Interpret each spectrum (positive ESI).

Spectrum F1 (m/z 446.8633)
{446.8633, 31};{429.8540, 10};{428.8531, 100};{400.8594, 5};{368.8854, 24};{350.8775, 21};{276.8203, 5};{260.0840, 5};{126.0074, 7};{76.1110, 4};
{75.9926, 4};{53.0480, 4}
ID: Likely inorganic or metal-containing ion. RT = 3.3 min

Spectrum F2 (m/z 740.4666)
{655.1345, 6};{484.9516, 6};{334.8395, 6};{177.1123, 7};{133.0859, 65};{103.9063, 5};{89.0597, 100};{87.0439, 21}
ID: [M+NH4]+ of C32H66O17, probably HO-PEG16-OH, OCCOCCOCCOCCOCCOCCOCCOCCOCCOCCOCCOCCOCCOCCOCCOCCO. Class: Organooxygen compounds. RT = 3.3 min.
Ranked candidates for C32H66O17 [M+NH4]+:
- HO-PEG16-OH, OCCOCCOCCOCCOCCOCCOCCOCCOCCOCCOCCOCCOCCOCCOCCOCCO (83%)
- none of these (17%)
Annotated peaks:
- 87.0439 = C4H7O2+
- 89.0597 = C4H9O2+ from *CCOCCO
- 133.0859 = C6H13O3+ from *CCOCCOCCO
- 177.1123 = C8H17O4+ from *CCOCCOCCOCCO

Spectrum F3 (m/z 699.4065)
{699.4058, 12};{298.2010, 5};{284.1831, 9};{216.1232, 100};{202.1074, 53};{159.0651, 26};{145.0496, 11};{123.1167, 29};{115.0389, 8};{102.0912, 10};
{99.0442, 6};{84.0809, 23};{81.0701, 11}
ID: By mass alone: 123.1167 C9H15+, 115.0389 C5H7O3+, 102.0912 C5H12NO+, 99.0442 C5H7O2+, 84.0809 C5H10N+, 81.0701 C6H9+. Often a marker: 84.0809 (lysine or pipecolate immonium); isomers are possible. Formula: undetermined. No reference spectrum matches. RT = 3.3 min

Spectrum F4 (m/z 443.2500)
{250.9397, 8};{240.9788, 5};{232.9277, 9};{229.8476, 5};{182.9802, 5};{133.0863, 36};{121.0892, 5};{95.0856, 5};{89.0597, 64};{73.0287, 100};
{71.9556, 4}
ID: Likely formula C19H38O11 ([M+H]+, ion C19H39O11+). RT = 3.3 min.
Ranked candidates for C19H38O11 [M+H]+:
- O=COCCOCCOCCOCCOCCOCCOCCOCCOCCO (in silico) (17%)
- O=C(O)CCOCCOCCOCCOCCOCCOCCOCCOCCO (5%)
- none of these (78%)
Annotated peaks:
- 73.0287 = C3H5O2+
- 89.0597 = C4H9O2+
- 95.0856 = C7H11+
- 133.0863 = C6H13O3+

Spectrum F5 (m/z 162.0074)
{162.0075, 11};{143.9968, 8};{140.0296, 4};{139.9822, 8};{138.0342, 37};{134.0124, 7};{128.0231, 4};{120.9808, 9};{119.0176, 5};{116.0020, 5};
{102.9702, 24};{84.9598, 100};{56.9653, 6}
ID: Probably not a sample metabolite as such: calcium adduct ion, CaC4H7N2ONa+. RT = 3.3 min

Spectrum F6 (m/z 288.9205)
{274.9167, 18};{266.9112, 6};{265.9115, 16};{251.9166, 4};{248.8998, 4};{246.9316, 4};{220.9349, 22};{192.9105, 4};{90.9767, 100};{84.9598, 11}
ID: Likely inorganic or metal-containing ion. RT = 3.3 min

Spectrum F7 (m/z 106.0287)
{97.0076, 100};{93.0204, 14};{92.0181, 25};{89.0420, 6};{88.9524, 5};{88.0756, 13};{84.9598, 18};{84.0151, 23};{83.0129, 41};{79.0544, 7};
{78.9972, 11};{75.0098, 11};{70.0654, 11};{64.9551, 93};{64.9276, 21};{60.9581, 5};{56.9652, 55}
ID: Formula: undetermined. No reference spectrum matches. RT = 3.3 min

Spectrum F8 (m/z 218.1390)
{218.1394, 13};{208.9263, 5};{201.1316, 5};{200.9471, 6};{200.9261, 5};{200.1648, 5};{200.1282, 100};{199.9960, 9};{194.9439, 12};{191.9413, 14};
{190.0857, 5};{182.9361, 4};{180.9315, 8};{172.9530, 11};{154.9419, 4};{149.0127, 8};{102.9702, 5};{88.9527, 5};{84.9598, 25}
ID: Ion formula probably C10H20NO4+. RT = 3.3 min.
Annotated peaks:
- 200.1282 = C10H18NO3+
- 218.1394 = precursor

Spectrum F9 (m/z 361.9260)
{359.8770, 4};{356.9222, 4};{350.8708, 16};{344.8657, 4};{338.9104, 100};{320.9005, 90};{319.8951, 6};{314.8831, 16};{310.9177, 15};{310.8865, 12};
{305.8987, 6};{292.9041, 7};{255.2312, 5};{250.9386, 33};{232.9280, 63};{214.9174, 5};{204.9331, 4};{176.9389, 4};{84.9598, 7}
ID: Likely inorganic or metal-containing ion. RT = 3.4 min

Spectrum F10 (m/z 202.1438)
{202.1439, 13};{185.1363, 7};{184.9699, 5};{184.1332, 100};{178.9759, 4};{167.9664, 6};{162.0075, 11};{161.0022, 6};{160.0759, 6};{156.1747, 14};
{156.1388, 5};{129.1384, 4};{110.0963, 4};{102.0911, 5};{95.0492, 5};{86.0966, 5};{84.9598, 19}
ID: Ion formula probably C10H20NO3+. RT = 3.4 min.
Annotated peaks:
- 86.0966 = C5H12N+
- 95.0492 = C6H7O+
- 102.0911 = C5H12NO+
- 110.0963 = C7H12N+
- 156.1388 = C9H18NO+
- 184.1332 = C10H18NO2+
- 202.1439 = precursor

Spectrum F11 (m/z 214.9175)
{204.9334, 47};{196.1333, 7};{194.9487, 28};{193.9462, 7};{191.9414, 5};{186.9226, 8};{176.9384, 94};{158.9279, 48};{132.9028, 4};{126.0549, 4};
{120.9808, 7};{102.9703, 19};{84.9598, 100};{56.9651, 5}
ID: Likely inorganic or metal-containing ion. RT = 3.4 min

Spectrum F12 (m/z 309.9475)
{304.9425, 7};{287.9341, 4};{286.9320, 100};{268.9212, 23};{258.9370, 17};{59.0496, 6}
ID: Likely inorganic or metal-containing ion. RT = 3.4 min

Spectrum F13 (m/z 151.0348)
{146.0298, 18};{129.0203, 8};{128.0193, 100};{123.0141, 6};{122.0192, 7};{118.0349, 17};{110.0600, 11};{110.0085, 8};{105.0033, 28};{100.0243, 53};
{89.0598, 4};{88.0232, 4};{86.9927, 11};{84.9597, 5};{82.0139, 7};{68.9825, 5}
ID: Probably not a sample metabolite as such: magnesium adduct ion, MgC5H7N2O2+. This scan alone may not settle the call. RT = 3.4 min

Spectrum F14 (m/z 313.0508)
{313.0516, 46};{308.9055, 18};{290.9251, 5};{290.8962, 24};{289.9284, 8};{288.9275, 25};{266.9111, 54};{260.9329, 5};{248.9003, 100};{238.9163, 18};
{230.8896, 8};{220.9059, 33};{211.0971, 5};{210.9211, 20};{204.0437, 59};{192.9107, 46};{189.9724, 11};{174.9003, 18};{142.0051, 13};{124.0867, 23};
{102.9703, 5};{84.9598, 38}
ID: Likely inorganic or metal-containing ion. RT = 3.4 min

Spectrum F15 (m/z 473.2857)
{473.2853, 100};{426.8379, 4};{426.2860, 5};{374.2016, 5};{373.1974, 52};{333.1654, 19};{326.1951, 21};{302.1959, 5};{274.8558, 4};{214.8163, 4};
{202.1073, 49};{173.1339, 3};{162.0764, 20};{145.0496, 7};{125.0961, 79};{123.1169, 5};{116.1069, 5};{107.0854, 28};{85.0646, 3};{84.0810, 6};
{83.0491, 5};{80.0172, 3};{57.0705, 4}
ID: By mass alone: 125.0961 C8H13O+, 123.1169 C9H15+, 116.1069 C6H14NO+, 107.0854 C8H11+, 84.0810 C5H10N+, 83.0491 C5H7O+. Ranked ion formulas (unconfirmed): C23H41N2O8+, score 0.39. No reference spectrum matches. RT = 3.4 min

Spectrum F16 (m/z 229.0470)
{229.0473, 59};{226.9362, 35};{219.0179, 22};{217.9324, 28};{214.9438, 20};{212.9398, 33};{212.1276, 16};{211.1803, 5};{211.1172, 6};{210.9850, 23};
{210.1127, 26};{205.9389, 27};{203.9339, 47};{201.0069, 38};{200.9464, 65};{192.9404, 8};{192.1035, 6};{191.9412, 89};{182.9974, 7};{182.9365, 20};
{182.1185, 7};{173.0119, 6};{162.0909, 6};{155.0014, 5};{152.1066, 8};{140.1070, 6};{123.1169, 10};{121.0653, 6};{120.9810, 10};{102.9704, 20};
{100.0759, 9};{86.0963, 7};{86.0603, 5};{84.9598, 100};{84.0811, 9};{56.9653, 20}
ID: Ion formula probably C11H10NaO4+. This ion alone may not settle the call. Much of the strong signal is not assigned to this ion. RT = 3.4 min

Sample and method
Instrument: Q Exactive
Study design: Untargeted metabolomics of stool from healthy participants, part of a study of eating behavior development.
Method: C18 RP-UHPLC, Q Exactive, positive mode
Run type: blank
Dataset: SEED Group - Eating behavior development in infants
Tags: Metabolomics
